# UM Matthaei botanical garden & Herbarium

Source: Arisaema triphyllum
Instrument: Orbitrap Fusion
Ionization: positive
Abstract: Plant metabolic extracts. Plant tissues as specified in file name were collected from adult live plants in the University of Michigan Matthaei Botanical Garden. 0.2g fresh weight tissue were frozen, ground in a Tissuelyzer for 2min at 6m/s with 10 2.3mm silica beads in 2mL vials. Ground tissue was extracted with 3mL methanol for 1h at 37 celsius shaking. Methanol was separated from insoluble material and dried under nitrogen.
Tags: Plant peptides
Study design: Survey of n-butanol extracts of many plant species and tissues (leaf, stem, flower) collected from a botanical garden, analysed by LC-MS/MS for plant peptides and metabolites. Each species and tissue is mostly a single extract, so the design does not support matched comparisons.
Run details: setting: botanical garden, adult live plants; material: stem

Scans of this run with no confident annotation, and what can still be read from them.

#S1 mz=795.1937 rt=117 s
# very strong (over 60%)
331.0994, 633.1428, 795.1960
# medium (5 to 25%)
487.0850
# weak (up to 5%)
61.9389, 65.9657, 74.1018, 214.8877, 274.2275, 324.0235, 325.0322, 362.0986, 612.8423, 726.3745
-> Likely formula C33H40O21 ([M+Na]+, ion C33H40NaO21+). Class: Flavonoids.
Ranked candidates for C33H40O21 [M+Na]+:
  quercetin 3-rutinoside-7-galactoside, CC1OC(OCC2OC(Oc3c(-c4ccc(O)c(O)c4)oc4cc(OC5OC(CO)C(O)C(O)C5O)cc(O)c4c3=O)C(O)C(O)C2O)C(O)C(O)C1O: 15%
  CC1OC(Oc2cc(O)c3c(=O)c(OC4OC(CO)C(O)C(O)C4O)c(-c4ccc(O)c(O)c4)oc3c2)C(O)C(O)C1OC1OC(CO)C(O)C(O)C1O: 6%
  something else: 79%
Peak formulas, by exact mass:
  325.0322 C15H10NaO7+
  331.0994 C12H20NaO9+
  487.0850 C21H20NaO12+
  633.1428 C27H30NaO16+
  795.1960 C33H40NaO21+ precursor

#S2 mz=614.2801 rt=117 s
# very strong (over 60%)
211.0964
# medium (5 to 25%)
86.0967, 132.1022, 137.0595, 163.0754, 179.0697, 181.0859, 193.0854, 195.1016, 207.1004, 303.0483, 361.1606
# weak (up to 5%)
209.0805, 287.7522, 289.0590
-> Likely formula C29H40O13 ([M+NH4]+, ion C29H44NO13+).
Peak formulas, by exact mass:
  137.0595 C8H9O2+
  163.0754 C10H11O2+
  179.0697 C10H11O3+
  181.0859 C10H13O3+
  193.0854 C11H13O3+
  195.1016 C11H15O3+
  209.0805 C11H13O4+
  211.0964 C11H15O4+

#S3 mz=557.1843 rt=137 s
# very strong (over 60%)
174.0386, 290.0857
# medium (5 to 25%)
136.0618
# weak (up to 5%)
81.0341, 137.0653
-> Tentative composition C25H33O14+. This ion alone may not settle the call.

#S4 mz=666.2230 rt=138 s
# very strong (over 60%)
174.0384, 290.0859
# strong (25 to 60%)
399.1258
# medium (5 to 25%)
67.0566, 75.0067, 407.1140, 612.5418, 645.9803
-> Tentative composition C25H41NNaO18+. This ion alone may not settle the call.
Peak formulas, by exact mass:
  75.0067 C2H3O3+
  290.0859 C11H16NO8+
  399.1258 C16H24NaO10+

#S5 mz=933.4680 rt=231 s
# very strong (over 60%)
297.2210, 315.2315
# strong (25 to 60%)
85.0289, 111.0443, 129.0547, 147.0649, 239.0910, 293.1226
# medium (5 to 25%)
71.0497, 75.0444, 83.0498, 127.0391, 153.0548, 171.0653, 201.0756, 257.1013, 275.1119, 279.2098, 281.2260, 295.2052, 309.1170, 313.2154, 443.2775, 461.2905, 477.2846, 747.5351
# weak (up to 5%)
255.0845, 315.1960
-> Tentative composition C45H73O20+. Class: Steroids and steroid derivatives.
Peak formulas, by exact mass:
  71.0497 C4H7O+
  75.0444 C3H7O2+
  83.0498 C5H7O+
  85.0289 C4H5O2+
  111.0443 C6H7O2+
  127.0391 C6H7O3+
  129.0547 C6H9O3+
  147.0649 C6H11O4+
  153.0548 C8H9O3+
  171.0653 C8H11O4+
  201.0756 C9H13O5+
  239.0910 C12H15O5+
  257.1013 C12H17O6+
  275.1119 C12H19O7+
  279.2098 C21H27+
  281.2260 C21H29+
  293.1226 C12H21O8+
  295.2052 C21H27O+
  297.2210 C21H29O+
  309.1170 C12H21O9+
  313.2154 C21H29O2+
  315.1960 C20H27O3+
  315.2315 C21H31O2+
  443.2775 C27H39O5+
  461.2905 C27H41O6+
  477.2846 C27H41O7+

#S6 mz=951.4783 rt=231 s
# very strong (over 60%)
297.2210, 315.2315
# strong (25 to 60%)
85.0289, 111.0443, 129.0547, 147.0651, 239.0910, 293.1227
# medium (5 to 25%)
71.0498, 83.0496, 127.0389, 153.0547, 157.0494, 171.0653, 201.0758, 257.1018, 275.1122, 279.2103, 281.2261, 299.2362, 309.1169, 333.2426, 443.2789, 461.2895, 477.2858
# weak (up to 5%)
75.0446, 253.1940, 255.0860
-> Tentatively CC(O)C1C(OC2OC(CO)C(O)C(O)C2O)CC2C3CC=C4CC(OC5OC(COC6OC(C)C(OC7OC(C)C(O)C(O)C7O)C(O)C6O)C(O)C(O)C5O)CCC4(C)C3CCC21C or a related isomer (C45H74O21, [M+H]+). Class: Steroids and steroid derivatives.
Peak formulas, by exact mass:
  71.0498 C4H7O+
  75.0446 C3H7O2+
  83.0496 C5H7O+
  85.0289 C4H5O2+
  111.0443 C6H7O2+
  127.0389 C6H7O3+
  129.0547 C6H9O3+
  147.0651 C6H11O4+
  153.0547 C8H9O3+
  157.0494 C7H9O4+
  171.0653 C8H11O4+
  201.0758 C9H13O5+
  239.0910 C12H15O5+
  255.0860 C12H15O6+
  257.1018 C12H17O6+
  275.1122 C12H19O7+
  279.2103 C21H27+
  281.2261 C21H29+
  293.1227 C12H21O8+
  297.2210 C21H29O+
  299.2362 C21H31O+
  309.1169 C12H21O9+
  315.2315 C21H31O2+
  333.2426 C21H33O3+
  443.2789 C27H39O5+
  461.2895 C27H41O6+
  477.2858 C27H41O7+

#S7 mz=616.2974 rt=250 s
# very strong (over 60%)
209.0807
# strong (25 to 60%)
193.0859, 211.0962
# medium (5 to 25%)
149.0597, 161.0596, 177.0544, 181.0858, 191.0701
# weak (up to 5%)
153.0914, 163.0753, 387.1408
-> Likely formula C29H42O13 ([M+NH4]+, ion C29H46NO13+). A better scan would help confirm this.
Peak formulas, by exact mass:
  149.0597 C9H9O2+
  161.0596 C10H9O2+
  177.0544 C10H9O3+
  181.0858 C10H13O3+
  191.0701 C11H11O3+
  193.0859 C11H13O3+
  209.0807 C11H13O4+
  211.0962 C11H15O4+

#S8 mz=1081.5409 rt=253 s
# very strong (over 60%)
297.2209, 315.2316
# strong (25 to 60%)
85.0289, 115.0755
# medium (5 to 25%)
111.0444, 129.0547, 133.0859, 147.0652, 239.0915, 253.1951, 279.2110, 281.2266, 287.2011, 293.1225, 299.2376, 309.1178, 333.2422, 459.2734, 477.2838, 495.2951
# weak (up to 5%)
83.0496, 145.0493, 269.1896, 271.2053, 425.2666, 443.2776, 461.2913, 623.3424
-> Tentative composition C51H85O24+. Class: Steroids and steroid derivatives.
Peak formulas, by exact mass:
  83.0496 C5H7O+
  85.0289 C4H5O2+
  111.0444 C6H7O2+
  115.0755 C6H11O2+
  129.0547 C6H9O3+
  133.0859 C6H13O3+
  147.0652 C6H11O4+
  239.0915 C12H15O5+
  253.1951 C19H25+
  269.1896 C19H25O+
  271.2053 C19H27O+
  279.2110 C21H27+
  281.2266 C21H29+
  287.2011 C19H27O2+
  293.1225 C12H21O8+
  297.2209 C21H29O+
  299.2376 C21H31O+
  309.1178 C12H21O9+
  315.2316 C21H31O2+
  333.2422 C21H33O3+
  443.2776 C27H39O5+
  459.2734 C27H39O6+
  461.2913 C27H41O6+
  477.2838 C27H41O7+
  495.2951 C27H43O8+
  623.3424 C33H51O11+

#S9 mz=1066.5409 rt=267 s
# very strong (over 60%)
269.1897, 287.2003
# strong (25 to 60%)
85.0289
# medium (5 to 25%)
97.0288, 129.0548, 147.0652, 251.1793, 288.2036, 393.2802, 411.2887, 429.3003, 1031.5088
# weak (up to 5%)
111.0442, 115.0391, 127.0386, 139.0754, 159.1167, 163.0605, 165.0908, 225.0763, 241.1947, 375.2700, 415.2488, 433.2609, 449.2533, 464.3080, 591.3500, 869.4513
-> Tentatively C=C(CCC1(O)OC2CC3C4CC=C5CC(O)CC(OC6OCC(O)C(O)C6OC6OC(C)C(O)C(OC7OC(CO)C(O)C(O)C7O)C6O)C5(C)C4CCC3(C)C2C1C)COC1OC(CO)C(O)C(O)C1O or a related isomer (C50H80O23, [M+NH4]+). Class: Steroids and steroid derivatives.
Peak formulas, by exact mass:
  85.0289 C4H5O2+
  97.0288 C5H5O2+
  115.0391 C5H7O3+
  127.0386 C6H7O3+
  129.0548 C6H9O3+
  139.0754 C8H11O2+
  147.0652 C6H11O4+
  225.0763 C11H13O5+
  251.1793 C19H23+
  269.1897 C19H25O+
  287.2003 C19H27O2+
  411.2887 C27H39O3+
  429.3003 C27H41O4+
  449.2533 C25H37O7+
  1031.5088 C50H79O22+

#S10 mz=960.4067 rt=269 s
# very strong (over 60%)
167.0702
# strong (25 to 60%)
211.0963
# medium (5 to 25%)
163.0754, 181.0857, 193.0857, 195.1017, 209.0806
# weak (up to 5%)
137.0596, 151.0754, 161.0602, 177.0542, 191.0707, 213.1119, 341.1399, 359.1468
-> Tentative composition C44H66NO22+.
Peak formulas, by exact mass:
  163.0754 C10H11O2+
  167.0702 C9H11O3+
  181.0857 C10H13O3+
  193.0857 C11H13O3+
  195.1017 C11H15O3+
  209.0806 C11H13O4+
  211.0963 C11H15O4+
  213.1119 C11H17O4+

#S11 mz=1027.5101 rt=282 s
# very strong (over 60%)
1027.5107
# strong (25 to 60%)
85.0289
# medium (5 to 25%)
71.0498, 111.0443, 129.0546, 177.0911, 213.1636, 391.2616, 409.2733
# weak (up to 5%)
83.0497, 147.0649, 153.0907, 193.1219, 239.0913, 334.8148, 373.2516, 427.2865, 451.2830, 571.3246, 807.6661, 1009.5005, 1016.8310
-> Likely formula C51H78O21 ([M+H]+, ion C51H79O21+). Class: Steroids and steroid derivatives.
Peak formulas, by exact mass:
  71.0498 C4H7O+
  83.0497 C5H7O+
  85.0289 C4H5O2+
  111.0443 C6H7O2+
  129.0546 C6H9O3+
  147.0649 C6H11O4+
  153.0907 C9H13O2+
  177.0911 C11H13O2+
  193.1219 C12H17O2+
  213.1636 C16H21+
  239.0913 C12H15O5+
  373.2516 C27H33O+
  409.2733 C27H37O3+
  451.2830 C29H39O4+
  571.3246 C33H47O8+
  1009.5005 C51H77O20+
  1027.5107 C51H79O21+ precursor

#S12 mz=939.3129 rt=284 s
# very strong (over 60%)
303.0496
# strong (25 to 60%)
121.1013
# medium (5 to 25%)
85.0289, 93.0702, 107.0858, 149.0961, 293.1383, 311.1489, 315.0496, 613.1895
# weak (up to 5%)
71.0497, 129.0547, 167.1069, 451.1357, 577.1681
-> Low-mass fragments fit 149.0961 C10H13O+, 121.1013 C9H13+, 107.0858 C8H11+, 93.0702 C7H9+, 85.0289 C4H5O2+.

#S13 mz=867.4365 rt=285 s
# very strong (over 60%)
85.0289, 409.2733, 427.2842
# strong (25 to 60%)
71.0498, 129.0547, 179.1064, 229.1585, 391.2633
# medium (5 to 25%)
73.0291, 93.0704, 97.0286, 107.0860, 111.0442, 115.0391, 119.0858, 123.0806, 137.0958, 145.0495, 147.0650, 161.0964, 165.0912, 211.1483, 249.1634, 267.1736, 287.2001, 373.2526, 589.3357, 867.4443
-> Likely formula C44H66O17 ([M+H]+, ion C44H67O17+). Class: Steroids and steroid derivatives.
Peak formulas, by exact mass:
  71.0498 C4H7O+
  73.0291 C3H5O2+
  85.0289 C4H5O2+
  93.0704 C7H9+
  97.0286 C5H5O2+
  107.0860 C8H11+
  111.0442 C6H7O2+
  115.0391 C5H7O3+
  119.0858 C9H11+
  123.0806 C8H11O+
  129.0547 C6H9O3+
  137.0958 C9H13O+
  145.0495 C6H9O4+
  147.0650 C6H11O4+
  161.0964 C11H13O+
  165.0912 C10H13O2+
  179.1064 C11H15O2+
  211.1483 C16H19+
  229.1585 C16H21O+
  249.1634 C19H21+
  267.1736 C19H23O+
  287.2001 C19H27O2+
  373.2526 C27H33O+
  391.2633 C27H35O2+
  409.2733 C27H37O3+
  427.2842 C27H39O4+
  589.3357 C33H49O9+
  867.4443 C44H67O17+ precursor

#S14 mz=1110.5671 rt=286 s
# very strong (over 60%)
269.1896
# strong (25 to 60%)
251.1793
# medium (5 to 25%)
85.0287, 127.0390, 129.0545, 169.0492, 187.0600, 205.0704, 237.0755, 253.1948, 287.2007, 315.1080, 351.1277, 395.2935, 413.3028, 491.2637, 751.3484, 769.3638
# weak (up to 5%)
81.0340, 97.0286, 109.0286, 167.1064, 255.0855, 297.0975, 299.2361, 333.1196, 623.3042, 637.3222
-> Likely formula C52H84O24 ([M+NH4]+, ion C52H88NO24+).
Peak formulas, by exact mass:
  85.0287 C4H5O2+
  109.0286 C6H5O2+
  127.0390 C6H7O3+
  129.0545 C6H9O3+
  167.1064 C10H15O2+
  169.0492 C8H9O4+
  187.0600 C8H11O5+
  205.0704 C8H13O6+
  237.0755 C12H13O5+
  251.1793 C19H23+
  253.1948 C19H25+
  255.0855 C12H15O6+
  269.1896 C19H25O+
  287.2007 C19H27O2+
  315.1080 C14H19O8+
  351.1277 C14H23O10+
  395.2935 C27H39O2+
  491.2637 C27H39O8+
  637.3222 C33H49O12+
  769.3638 C38H57O16+

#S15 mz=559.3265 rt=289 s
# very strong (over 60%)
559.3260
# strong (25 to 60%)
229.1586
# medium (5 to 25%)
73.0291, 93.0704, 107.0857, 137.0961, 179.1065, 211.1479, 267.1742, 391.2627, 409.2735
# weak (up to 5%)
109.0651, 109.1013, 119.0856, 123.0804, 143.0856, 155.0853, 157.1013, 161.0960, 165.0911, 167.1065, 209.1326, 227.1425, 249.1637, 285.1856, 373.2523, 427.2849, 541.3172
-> Tentatively C=C1CCC2(OC1)OC1CC3C4CC=C5CC(O)CC(OC6OCC(O)C(O)C6O)C5(C)C4CCC3(C)C1(O)C2C or a related isomer (C32H48O9, [M+H-H2O]+). Class: Steroids and steroid derivatives.
Peak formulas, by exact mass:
  73.0291 C3H5O2+
  93.0704 C7H9+
  107.0857 C8H11+
  109.0651 C7H9O+
  109.1013 C8H13+
  119.0856 C9H11+
  123.0804 C8H11O+
  137.0961 C9H13O+
  143.0856 C11H11+
  155.0853 C12H11+
  157.1013 C12H13+
  161.0960 C11H13O+
  165.0911 C10H13O2+
  167.1065 C10H15O2+
  179.1065 C11H15O2+
  209.1326 C16H17+
  211.1479 C16H19+
  227.1425 C16H19O+
  229.1586 C16H21O+
  249.1637 C19H21+
  267.1742 C19H23O+
  285.1856 C19H25O2+
  391.2627 C27H35O2+
  409.2735 C27H37O3+
  427.2849 C27H39O4+
  541.3172 C32H45O7+
  559.3260 C32H47O8+ precursor
